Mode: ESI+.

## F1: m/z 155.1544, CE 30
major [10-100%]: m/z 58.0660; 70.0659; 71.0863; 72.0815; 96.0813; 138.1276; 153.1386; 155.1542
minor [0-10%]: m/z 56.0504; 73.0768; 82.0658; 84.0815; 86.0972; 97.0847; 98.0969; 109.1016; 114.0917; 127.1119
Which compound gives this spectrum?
The ion is C9H19N2+. (p = 0.98). Observed at 863 s.
Peak formulas, by exact mass: 56.0504 C3H6N+ loss of C6H13N | 58.0660 C3H8N+ loss of C6H11N | 70.0659 C4H8N+ loss of C5H11N | 71.0863 C5H11+ loss of C4H8N2 | 72.0815 C4H10N+ loss of C5H9N | 73.0768 C3H9N2+ loss of C6H10 | 82.0658 C5H8N+ loss of C4H11N | 84.0815 C5H10N+ loss of C4H9N | 86.0972 C5H12N+ loss of C4H7N | 96.0813 C6H10N+ loss of C3H9N | 98.0969 C6H12N+ loss of C3H7N | 109.1016 C8H13+ loss of CH6N2 | 138.1276 C9H16N+ loss of NH3 | 155.1542 precursor

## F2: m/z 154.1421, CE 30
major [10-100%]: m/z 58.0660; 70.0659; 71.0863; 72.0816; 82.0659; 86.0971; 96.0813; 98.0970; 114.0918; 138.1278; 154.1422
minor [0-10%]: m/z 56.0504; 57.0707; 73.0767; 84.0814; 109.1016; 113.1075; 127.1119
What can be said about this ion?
The ion is C9H17N2+. What was isolated is the M+1 isotope of that ion. (p = 0.92) The spectrum may be mixed. Observed at 868 s.

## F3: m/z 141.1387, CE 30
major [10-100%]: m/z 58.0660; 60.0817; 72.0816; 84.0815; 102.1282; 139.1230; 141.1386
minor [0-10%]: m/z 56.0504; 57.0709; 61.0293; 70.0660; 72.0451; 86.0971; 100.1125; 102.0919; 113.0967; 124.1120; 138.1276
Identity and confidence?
Ion C8H17N2+, likely [M+H]+ of C8H16N2; structure open. (p = 0.71). Observed at 866 s.
Peak formulas, by exact mass: 56.0504 C3H6N+ loss of C5H11N | 58.0660 C3H8N+ loss of C5H9N | 60.0817 C3H10N+ loss of C5H7N | 70.0660 C4H8N+ loss of C4H9N | 72.0816 C4H10N+ loss of C4H7N | 84.0815 C5H10N+ loss of C3H7N | 102.1282 C6H16N+ loss of C2HN | 141.1386 precursor

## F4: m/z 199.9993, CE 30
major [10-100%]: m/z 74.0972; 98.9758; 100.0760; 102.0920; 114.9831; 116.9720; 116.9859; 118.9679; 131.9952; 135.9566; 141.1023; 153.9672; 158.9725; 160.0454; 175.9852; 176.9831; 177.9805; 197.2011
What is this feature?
Likely inorganic or metal-containing ion. (p = 0.80) The spectrum may be mixed. Observed at 863 s.

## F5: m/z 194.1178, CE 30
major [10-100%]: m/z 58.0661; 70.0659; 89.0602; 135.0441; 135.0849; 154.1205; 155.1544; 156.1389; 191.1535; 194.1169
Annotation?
Precursor loses C3H9N to 135.0441. Small ions: 89.0602 C4H9O2+. Formula: undetermined. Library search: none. Observed at 868 s.

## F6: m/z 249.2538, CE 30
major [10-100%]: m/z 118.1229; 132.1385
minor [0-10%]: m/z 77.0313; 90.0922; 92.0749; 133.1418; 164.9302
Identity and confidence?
Small ions: 132.1385 C7H18NO+, 118.1229 C6H16NO+. Formula: undetermined. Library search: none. Observed at 872 s.

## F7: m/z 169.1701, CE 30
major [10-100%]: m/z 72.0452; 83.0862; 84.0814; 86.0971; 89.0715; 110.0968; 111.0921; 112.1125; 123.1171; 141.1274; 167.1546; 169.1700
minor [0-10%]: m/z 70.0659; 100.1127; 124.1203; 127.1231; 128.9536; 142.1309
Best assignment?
Ion formula probably C10H21N2+. (p = 0.56). Observed at 869 s.
Peak formulas, by exact mass: 70.0659 C4H8N+ loss of C6H13N | 83.0862 C6H11+ loss of C4H10N2 | 84.0814 C5H10N+ loss of C5H11N | 86.0971 C5H12N+ loss of C5H9N | 100.1127 C6H14N+ loss of C4H7N | 110.0968 C7H12N+ loss of C3H9N | 111.0921 C6H11N2+ loss of C4H10 | 112.1125 C7H14N+ loss of C3H7N | 123.1171 C9H15+ loss of CH6N2 | 127.1231 C7H15N2+ loss of C3H6 | 169.1700 precursor

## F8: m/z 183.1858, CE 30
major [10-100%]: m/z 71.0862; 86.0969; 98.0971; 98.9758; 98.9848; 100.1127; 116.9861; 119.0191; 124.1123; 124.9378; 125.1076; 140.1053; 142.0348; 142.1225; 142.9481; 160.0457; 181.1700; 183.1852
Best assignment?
Ion formula probably C11H23N2+. The call may need more than this one scan. Much of the strong signal is not assigned to this ion. The spectrum may be mixed. Observed at 871 s.

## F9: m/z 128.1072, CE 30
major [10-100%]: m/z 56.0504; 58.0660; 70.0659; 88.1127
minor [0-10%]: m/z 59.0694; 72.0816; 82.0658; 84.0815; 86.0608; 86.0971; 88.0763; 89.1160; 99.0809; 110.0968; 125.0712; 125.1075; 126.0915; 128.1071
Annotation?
Ion C7H14NO+, likely [M+H]+ of C7H13NO; structure open. (p = 0.86) The spectrum may be mixed. Observed at 865 s.
Peak formulas, by exact mass: 56.0504 C3H6N+ loss of C4H8O | 58.0660 C3H8N+ loss of C4H6O | 70.0659 C4H8N+ loss of C3H6O | 72.0816 C4H10N+ loss of C3H4O | 84.0815 C5H10N+ loss of C2H4O | 86.0971 C5H12N+ loss of C2H2O | 88.0763 C4H10NO+ loss of C3H4 | 99.0809 C6H11O+ loss of CH3N | 110.0968 C7H12N+ loss of H2O | 128.1071 precursor

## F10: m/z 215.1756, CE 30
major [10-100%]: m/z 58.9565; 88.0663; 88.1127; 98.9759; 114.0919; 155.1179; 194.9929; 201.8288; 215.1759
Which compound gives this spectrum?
The ion is C11H23N2O2+. A better scan would help confirm this. Observed at 863 s.

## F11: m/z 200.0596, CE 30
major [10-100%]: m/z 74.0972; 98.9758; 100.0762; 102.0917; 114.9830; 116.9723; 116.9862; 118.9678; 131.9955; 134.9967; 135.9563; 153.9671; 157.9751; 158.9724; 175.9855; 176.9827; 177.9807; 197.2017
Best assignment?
Small ions: 102.0917 C5H12NO+, 74.0972 C4H12N+. Formula: undetermined. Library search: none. The spectrum may be mixed. Observed at 866 s.

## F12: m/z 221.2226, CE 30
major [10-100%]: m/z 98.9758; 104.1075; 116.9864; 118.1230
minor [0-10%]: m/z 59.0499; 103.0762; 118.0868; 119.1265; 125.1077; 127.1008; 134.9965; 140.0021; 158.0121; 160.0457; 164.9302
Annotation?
Small ions: 118.1230 C6H16NO+, 104.1075 C5H14NO+. Formula: undetermined. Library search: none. Observed at 871 s.

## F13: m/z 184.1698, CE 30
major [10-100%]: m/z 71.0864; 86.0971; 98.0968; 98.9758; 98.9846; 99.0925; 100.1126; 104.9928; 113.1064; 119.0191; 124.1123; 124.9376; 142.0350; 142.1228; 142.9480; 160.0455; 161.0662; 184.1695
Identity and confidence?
Ion formula probably C11H22NO+. The call may need more than this one scan. Much of the strong signal is not assigned to this ion. The spectrum may be mixed. Observed at 868 s.

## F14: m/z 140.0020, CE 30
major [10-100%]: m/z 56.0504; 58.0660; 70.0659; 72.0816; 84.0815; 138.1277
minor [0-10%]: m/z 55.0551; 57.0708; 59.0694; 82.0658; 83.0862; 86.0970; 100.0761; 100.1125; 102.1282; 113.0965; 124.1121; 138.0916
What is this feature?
Formula: undetermined. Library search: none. The spectrum may be mixed. Observed at 871 s.

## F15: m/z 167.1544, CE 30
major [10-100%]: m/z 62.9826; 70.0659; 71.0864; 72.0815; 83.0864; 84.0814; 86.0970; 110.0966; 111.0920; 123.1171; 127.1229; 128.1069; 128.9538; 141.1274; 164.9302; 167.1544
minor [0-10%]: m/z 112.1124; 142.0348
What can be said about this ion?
The ion is C10H19N2+. (p = 0.93). Observed at 868 s.
Peak formulas, by exact mass: 70.0659 C4H8N+ loss of C6H11N | 71.0864 C5H11+ loss of C5H8N2 | 72.0815 C4H10N+ loss of C6H9N | 83.0864 C6H11+ loss of C4H8N2 | 84.0814 C5H10N+ loss of C5H9N | 86.0970 C5H12N+ loss of C5H7N | 110.0966 C7H12N+ loss of C3H7N | 111.0920 C6H11N2+ loss of C4H8 | 112.1124 C7H14N+ loss of C3H5N | 123.1171 C9H15+ loss of CH4N2 | 127.1229 C7H15N2+ loss of C3H4 | 167.1544 precursor

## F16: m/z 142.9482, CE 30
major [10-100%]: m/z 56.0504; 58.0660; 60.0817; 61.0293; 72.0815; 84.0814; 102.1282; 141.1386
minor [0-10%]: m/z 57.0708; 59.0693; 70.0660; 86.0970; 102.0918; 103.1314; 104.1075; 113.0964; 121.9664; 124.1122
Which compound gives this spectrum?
Formula: undetermined. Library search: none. Observed at 868 s.

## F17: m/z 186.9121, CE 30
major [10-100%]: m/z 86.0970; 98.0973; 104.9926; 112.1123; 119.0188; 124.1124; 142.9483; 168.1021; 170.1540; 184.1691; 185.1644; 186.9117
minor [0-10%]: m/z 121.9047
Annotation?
Formula: undetermined. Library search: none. The spectrum may be mixed. Observed at 868 s.

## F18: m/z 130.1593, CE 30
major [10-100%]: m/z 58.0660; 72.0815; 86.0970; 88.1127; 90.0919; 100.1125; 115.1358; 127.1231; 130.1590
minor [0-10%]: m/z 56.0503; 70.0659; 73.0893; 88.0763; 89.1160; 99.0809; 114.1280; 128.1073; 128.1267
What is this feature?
The ion is C8H20N+. Class: Organonitrogen compounds. (p = 0.95). Observed at 862 s.
Possible structures for C8H20N [M]+ (probability): 6% diethyl-methyl-propylazanium, CCC[N+](C)(CC)CC | 4% Tetraethylammonium, CC[N+](CC)(CC)CC | 90% not listed
Peak formulas, by exact mass: 58.0660 C3H8N+ loss of C5H12 | 72.0815 C4H10N+ loss of C4H10 | 86.0970 C5H12N+ loss of C3H8 | 88.1127 C5H14N+ loss of C3H6 | 100.1125 C6H14N+ loss of C2H6 | 114.1280 C7H16N+ loss of CH4 | 130.1590 precursor

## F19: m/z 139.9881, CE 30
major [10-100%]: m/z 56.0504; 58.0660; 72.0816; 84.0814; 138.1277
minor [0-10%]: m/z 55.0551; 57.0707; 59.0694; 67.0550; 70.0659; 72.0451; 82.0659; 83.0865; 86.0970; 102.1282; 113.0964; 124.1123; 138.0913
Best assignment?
Formula: undetermined. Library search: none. The spectrum may be mixed. Observed at 862 s.

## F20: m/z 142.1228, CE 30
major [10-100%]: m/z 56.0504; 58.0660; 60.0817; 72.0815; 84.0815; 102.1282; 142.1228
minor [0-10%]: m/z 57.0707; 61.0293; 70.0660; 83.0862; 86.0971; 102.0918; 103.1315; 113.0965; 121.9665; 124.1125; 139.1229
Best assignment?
Ion C8H16NO+, likely [M+H]+ of C8H15NO; structure open. (p = 0.79). Observed at 863 s.
Peak formulas, by exact mass: 56.0504 C3H6N+ loss of C5H10O | 58.0660 C3H8N+ loss of C5H8O | 60.0817 C3H10N+ loss of C5H6O | 70.0660 C4H8N+ loss of C4H8O | 72.0815 C4H10N+ loss of C4H6O | 84.0815 C5H10N+ loss of C3H6O | 102.0918 C5H12NO+ loss of C3H4 | 142.1228 precursor

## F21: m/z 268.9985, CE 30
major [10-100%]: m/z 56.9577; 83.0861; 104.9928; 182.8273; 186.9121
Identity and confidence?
Reads as salt cluster ion (C6H9O6Na4+). A better scan would help confirm this. (p = 0.95) The spectrum may be mixed. Observed at 863 s.

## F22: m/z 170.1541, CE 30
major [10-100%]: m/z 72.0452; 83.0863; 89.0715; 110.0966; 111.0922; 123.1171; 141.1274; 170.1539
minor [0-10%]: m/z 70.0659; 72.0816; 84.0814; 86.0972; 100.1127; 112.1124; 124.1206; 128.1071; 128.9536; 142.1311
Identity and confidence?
Ion C10H20NO+, likely [M+H]+ of C10H19NO; structure open. (p = 0.81). Observed at 872 s.
Peak formulas, by exact mass: 70.0659 C4H8N+ | 72.0452 C3H6NO+ loss of C7H14 | 72.0816 C4H10N+ loss of C6H10O | 83.0863 C6H11+ loss of C4H9NO | 84.0814 C5H10N+ loss of C5H10O | 86.0972 C5H12N+ loss of C5H8O | 100.1127 C6H14N+ loss of C4H6O | 110.0966 C7H12N+ loss of C3H8O | 112.1124 C7H14N+ loss of C3H6O | 123.1171 C9H15+ loss of CH5NO | 128.1071 C7H14NO+ loss of C3H6 | 141.1274 C9H17O+ loss of CH3N | 170.1539 precursor

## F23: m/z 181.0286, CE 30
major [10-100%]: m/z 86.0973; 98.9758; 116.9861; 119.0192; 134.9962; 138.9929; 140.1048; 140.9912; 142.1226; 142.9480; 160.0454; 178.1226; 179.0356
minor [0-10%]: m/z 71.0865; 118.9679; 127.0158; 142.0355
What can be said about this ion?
Reads as calcium adduct ion (CaC6H9N2O2+). (p = 0.68). Observed at 869 s.

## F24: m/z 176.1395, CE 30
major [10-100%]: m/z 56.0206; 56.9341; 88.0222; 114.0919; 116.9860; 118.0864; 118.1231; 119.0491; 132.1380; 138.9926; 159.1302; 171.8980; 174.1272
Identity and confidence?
Small ions: 118.1231 C6H16NO+, 118.0864 C5H12NO2+, 114.0919 C6H12NO+. Formula: undetermined. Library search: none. Observed at 866 s.

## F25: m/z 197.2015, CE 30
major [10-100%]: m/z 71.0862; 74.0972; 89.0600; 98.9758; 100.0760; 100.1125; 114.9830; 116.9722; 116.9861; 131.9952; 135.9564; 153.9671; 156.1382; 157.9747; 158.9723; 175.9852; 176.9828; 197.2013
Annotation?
Ion formula probably C12H25N2+. The call may need more than this one scan. Much of the strong signal is not assigned to this ion. Observed at 868 s.

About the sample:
Sample origin: Homo sapiens
Mass spectrometer: Thermo Q Exactive Orbitrap
Strain: K562
Material: cultured cells
Genotype: IFITM3 overexpression
This injection: chromatography: Reversed phase; ACQUITY UPLC HSS T3 (150 x 2.1mm,1.8um); group: K562 Oe-IFITM3
Study: IFN-inducible phospholipid levels govern endosomal antiviral immunity
